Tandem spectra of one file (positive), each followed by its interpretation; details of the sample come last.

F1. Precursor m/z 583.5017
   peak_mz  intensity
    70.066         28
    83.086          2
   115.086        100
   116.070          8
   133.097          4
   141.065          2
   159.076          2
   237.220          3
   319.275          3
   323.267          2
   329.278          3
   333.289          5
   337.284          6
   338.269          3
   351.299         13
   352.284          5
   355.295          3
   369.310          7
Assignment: Tentatively CCCCCCCCCCCCCCC(=O)OC(CCCCCC)CCCCCCC(=O)NC(CCCN)C(=O)O or a related isomer (C34H66N2O5, [M+H]+). Likely class: Carboxylic acids and derivatives. Estimated probability 0.52. RT 1374 s.
Peak formulas, by exact mass: 70.066 = C4H8N+; 115.086 = C5H11N2O+; 116.070 = C5H10NO2+; 133.097 = C5H13N2O2+; 337.284 = C20H37N2O2+; 351.299 = C21H39N2O2+; 352.284 = C21H38NO3+; 369.310 = C21H41N2O3+
Candidates for C34H66N2O5 [M+H]+, with the chance of each: CCCCCCCCCCCCCCC(=O)OC(CCCCCC)CCCCCCC(=O)NC(CCCN)C(=O)O: 15%; CCCCCCCCCCCC(CC(=O)NC(CCCN)C(=O)O)OC(=O)CCCCCCCCCCCC(C)C (in silico): 5%; not listed: 80%

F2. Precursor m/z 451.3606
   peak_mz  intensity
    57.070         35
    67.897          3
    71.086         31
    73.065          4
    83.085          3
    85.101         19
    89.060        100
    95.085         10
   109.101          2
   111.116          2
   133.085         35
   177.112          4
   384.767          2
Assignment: Tentatively Hexaethylene glycol monododecyl ether, CCCCCCCCCCCCOCCOCCOCCOCCOCCOCCO or a related isomer (C24H50O7, [M+H]+). Estimated probability 0.56. RT 1359 s.
Peak formulas, by exact mass: 57.070 = C4H9+; 71.086 = C5H11+; 73.065 = C4H9O+; 85.101 = C6H13+; 95.085 = C7H11+
Candidates for C24H50O7 [M+H]+, with the chance of each: Hexaethylene glycol monododecyl ether, CCCCCCCCCCCCOCCOCCOCCOCCOCCOCCO: 56%; not listed: 44%

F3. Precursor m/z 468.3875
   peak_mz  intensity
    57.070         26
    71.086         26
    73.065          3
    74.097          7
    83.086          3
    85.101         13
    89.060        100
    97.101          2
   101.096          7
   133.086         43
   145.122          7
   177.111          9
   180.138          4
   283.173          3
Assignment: Tentatively Hexaethylene glycol monododecyl ether, CCCCCCCCCCCCOCCOCCOCCOCCOCCOCCO or a related isomer (C24H50O7, [M+NH4]+). Estimated probability 0.55. RT 1358 s.
Peak formulas, by exact mass: 57.070 = C4H9+; 71.086 = C5H11+; 85.101 = C6H13+; 101.096 = C6H13O+; 145.122 = C8H17O2+
Candidates for C24H50O7 [M+NH4]+, with the chance of each: Hexaethylene glycol monododecyl ether, CCCCCCCCCCCCOCCOCCOCCOCCOCCOCCO: 55%; not listed: 45%

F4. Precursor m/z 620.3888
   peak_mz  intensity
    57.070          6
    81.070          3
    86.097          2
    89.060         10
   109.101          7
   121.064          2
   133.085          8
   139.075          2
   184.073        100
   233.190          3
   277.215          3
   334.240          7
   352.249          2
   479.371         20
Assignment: Ion formula probably C31H59NO9P+. Estimated probability 0.89. RT 1356 s.
Peak formulas, by exact mass: 57.070 = C4H9+; 109.101 = C8H13+; 184.073 = C5H15NO4P+; 479.371 = C29H51O5+

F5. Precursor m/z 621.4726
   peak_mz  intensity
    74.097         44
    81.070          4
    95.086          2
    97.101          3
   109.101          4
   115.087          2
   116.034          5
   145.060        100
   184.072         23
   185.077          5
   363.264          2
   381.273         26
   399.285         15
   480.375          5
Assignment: By mass alone: 145.060 C5H9N2O3+, 74.097 C4H12N+. RT 1374 s.

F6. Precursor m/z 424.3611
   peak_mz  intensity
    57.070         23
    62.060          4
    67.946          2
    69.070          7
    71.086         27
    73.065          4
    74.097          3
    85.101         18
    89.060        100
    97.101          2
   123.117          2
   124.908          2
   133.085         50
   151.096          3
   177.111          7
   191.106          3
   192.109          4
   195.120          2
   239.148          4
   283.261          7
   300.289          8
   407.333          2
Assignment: Tentatively Laureth-5, CCCCCCCCCCCCOCCOCCOCCOCCOCCO or a related isomer (C22H46O6, [M+NH4]+). Likely class: Organooxygen compounds. Estimated probability 0.68. RT 1365 s.
Peak formulas, by exact mass: 57.070 = C4H9+; 69.070 = C5H9+; 71.086 = C5H11+; 85.101 = C6H13+
Candidates for C22H46O6 [M+NH4]+, with the chance of each: Laureth-5, CCCCCCCCCCCCOCCOCCOCCOCCOCCO: 68%; CCCCCC(C)CCCCCOCCOCCOCCOCCOCCO: 7%; CCCCCCCCC(C)CCOCCOCCOCCOCCOCCO: 6%; CCCCCCC(C)CCCCOCCOCCOCCOCCOCCO: 3%; not listed: 16%

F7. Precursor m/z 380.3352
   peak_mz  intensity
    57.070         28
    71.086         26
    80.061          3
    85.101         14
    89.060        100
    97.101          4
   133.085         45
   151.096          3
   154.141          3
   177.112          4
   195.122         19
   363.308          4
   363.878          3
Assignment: Likely 3,6,9,12-Tetraoxatetracosan-1-ol, CCCCCCCCCCCCOCCOCCOCCOCCO or a close isomer (C20H42O5, [M+NH4]+). Estimated probability 0.81. RT 1370 s.
Peak formulas, by exact mass: 57.070 = C4H9+; 71.086 = C5H11+; 85.101 = C6H13+; 97.101 = C7H13+; 195.122 = C8H19O5+
Candidates for C20H42O5 [M+NH4]+, with the chance of each: 3,6,9,12-Tetraoxatetracosan-1-ol, CCCCCCCCCCCCOCCOCCOCCOCCO: 81%; 2-[2-[2-[2-(5-methylundecoxy)ethoxy]ethoxy]ethoxy]ethanol, CCCCCCC(C)CCCCOCCOCCOCCOCCO: 5%; not listed: 14%

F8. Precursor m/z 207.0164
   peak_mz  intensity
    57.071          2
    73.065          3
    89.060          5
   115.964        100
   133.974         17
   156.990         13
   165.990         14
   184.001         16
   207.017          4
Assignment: Likely inorganic or metal-containing ion. Estimated probability 0.80. RT 1362 s.

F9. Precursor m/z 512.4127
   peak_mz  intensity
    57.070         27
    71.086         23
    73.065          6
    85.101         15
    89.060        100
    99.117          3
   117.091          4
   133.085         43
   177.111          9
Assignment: Tentatively Dodecylheptaglycol, CCCCCCCCCCCCOCCOCCOCCOCCOCCOCCOCCO or a related isomer (C26H54O8, [M+NH4]+). Likely class: Organooxygen compounds. Estimated probability 0.53. RT 1356 s.
Peak formulas, by exact mass: 57.070 = C4H9+; 71.086 = C5H11+; 73.065 = C4H9O+; 85.101 = C6H13+; 89.060 = C4H9O2+; 133.085 = C6H13O3+; 177.111 = C8H17O4+
Candidates for C26H54O8 [M+NH4]+, with the chance of each: Dodecylheptaglycol, CCCCCCCCCCCCOCCOCCOCCOCCOCCOCCOCCO: 53%; not listed: 47%

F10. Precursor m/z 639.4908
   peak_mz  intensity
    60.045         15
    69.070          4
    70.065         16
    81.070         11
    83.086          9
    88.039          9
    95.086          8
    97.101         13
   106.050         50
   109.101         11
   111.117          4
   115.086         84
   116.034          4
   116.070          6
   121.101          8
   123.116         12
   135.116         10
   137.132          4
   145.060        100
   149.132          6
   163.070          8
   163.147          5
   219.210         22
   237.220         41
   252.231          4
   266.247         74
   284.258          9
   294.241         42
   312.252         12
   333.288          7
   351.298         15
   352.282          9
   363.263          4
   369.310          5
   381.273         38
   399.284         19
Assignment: Likely formula C36H66N2O7 ([M+H]+, ion C36H67N2O7+). Likely class: Carboxylic acids and derivatives. Estimated probability 0.97. RT 1360 s.
Peak formulas, by exact mass: 60.045 = C2H6NO+; 70.065 = C4H8N+; 81.070 = C6H9+; 83.086 = C6H11+; 88.039 = C3H6NO2+; 95.086 = C7H11+; 97.101 = C7H13+; 106.050 = C3H8NO3+; 109.101 = C8H13+; 111.117 = C8H15+; 115.086 = C5H11N2O+; 116.070 = C5H10NO2+; 121.101 = C9H13+; 123.116 = C9H15+; 135.116 = C10H15+; 137.132 = C10H17+; 145.060 = C5H9N2O3+; 149.132 = C11H17+; 163.070 = C5H11N2O4+; 163.147 = C12H19+; 219.210 = C16H27+; 237.220 = C16H29O+; 252.231 = C16H30NO+; 266.247 = C17H32NO+; 284.258 = C17H34NO2+; 294.241 = C18H32NO2+; 312.252 = C18H34NO3+; 333.288 = C21H37N2O+; 369.310 = C21H41N2O3+; 381.273 = C21H37N2O4+; 399.284 = C21H39N2O5+
Candidates for C36H66N2O7 [M+H]+, with the chance of each: CC(C)CCCCCCCC=CCCC(=O)OC(CCCCCCCCCCC(C)C)CC(=O)NCC(=O)NC(CO)C(=O)O: 30%; CCCCCC=CCCCCCCCC(=O)OC(CCCCCCCC)CCCCCCC(=O)NCC(=O)NC(CO)C(=O)O: 11%; not listed: 59%

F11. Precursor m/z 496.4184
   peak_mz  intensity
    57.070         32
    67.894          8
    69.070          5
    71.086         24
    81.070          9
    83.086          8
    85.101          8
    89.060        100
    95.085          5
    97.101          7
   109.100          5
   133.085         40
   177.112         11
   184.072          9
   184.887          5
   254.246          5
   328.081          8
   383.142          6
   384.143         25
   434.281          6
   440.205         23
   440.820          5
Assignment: Tentatively 3,6,9,12,15,18-Hexaoxadotriacontan-1-ol, CCCCCCCCCCCCCCOCCOCCOCCOCCOCCOCCO or a related isomer (C26H54O7, [M+NH4]+). Likely class: Organooxygen compounds. Estimated probability 0.52. RT 1358 s.
Peak formulas, by exact mass: 57.070 = C4H9+; 69.070 = C5H9+; 71.086 = C5H11+; 81.070 = C6H9+; 83.086 = C6H11+; 85.101 = C6H13+; 95.085 = C7H11+; 97.101 = C7H13+; 109.100 = C8H13+
Candidates for C26H54O7 [M+NH4]+, with the chance of each: 3,6,9,12,15,18-Hexaoxadotriacontan-1-ol, CCCCCCCCCCCCCCOCCOCCOCCOCCOCCOCCO: 33%; not listed: 67%

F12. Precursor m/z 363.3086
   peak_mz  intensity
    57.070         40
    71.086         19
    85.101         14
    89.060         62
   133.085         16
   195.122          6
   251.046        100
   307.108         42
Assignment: Likely 3,6,9,12-Tetraoxatetracosan-1-ol, CCCCCCCCCCCCOCCOCCOCCOCCO or a close isomer (C20H42O5, [M+H]+). Likely class: Organooxygen compounds. Estimated probability 0.81. RT 1370 s.
Peak formulas, by exact mass: 57.070 = C4H9+; 71.086 = C5H11+; 85.101 = C6H13+; 195.122 = C8H19O5+
Candidates for C20H42O5 [M+H]+, with the chance of each: 3,6,9,12-Tetraoxatetracosan-1-ol, CCCCCCCCCCCCOCCOCCOCCOCCO: 81%; not listed: 19%

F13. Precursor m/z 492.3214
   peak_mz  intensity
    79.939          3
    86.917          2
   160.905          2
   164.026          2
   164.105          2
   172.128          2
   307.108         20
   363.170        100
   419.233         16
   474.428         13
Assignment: Likely formula C28H43O4P ([M+NH4]+, ion C28H47NO4P+). Estimated probability 0.79. RT 1371 s.
Peak formulas, by exact mass: 307.108 = C16H20O4P+; 363.170 = C20H28O4P+; 419.233 = C24H36O4P+
Candidates for C28H43O4P [M+NH4]+, with the chance of each: bis(2,4-ditert-butylphenyl) hydrogen phosphate, CC(C)(C)c1ccc(OP(=O)(O)Oc2ccc(C(C)(C)C)cc2C(C)(C)C)c(C(C)(C)C)c1: 44%; not listed: 56%

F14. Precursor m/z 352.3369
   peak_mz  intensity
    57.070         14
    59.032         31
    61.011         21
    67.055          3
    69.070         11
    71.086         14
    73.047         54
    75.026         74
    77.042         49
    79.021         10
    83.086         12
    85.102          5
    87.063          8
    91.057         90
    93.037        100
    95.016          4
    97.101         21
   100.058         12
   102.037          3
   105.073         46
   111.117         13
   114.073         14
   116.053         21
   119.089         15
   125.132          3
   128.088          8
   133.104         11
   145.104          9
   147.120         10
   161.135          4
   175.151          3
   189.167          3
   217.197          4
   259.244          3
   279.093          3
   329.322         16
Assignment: By mass alone: 111.117 C8H15+, 97.101 C7H13+, 83.086 C6H11+, 71.086 C5H11+, 69.070 C5H9+. RT 1368 s.

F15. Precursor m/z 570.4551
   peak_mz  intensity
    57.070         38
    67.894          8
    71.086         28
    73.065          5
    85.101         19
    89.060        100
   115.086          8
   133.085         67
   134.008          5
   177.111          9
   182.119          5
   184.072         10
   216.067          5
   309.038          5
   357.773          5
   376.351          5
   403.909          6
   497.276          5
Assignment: Tentatively CCCCCCCCCCCCCOCCOCCOCCOCCOCCOCCOCCOCCO or a related isomer (C29H60O9, [M+NH4]+). Likely class: Organooxygen compounds. Estimated probability 0.53. RT 1373 s.
Peak formulas, by exact mass: 57.070 = C4H9+; 71.086 = C5H11+; 73.065 = C4H9O+; 85.101 = C6H13+; 89.060 = C4H9O2+; 133.085 = C6H13O3+; 184.072 = C9H12O4+•
Candidates for C29H60O9 [M+NH4]+, with the chance of each: CCCCCCCCCCCCCOCCOCCOCCOCCOCCOCCOCCOCCO: 53%; CC(C)CCCCCCCCCCOCCOCCOCCOCCOCCOCCOCCOCCO: 5%; CCCCCCCCCCCC(C)OCCOCCOCCOCCOCCOCCOCCOCCO: 4%; not listed: 38%

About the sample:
Species: Erythrobacter vulgaris
Instrument: Q Exactive Plus
Preparation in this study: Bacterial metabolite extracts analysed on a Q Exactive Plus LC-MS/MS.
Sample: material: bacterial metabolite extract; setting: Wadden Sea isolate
Project: microbeMASST submission MPI Bremen
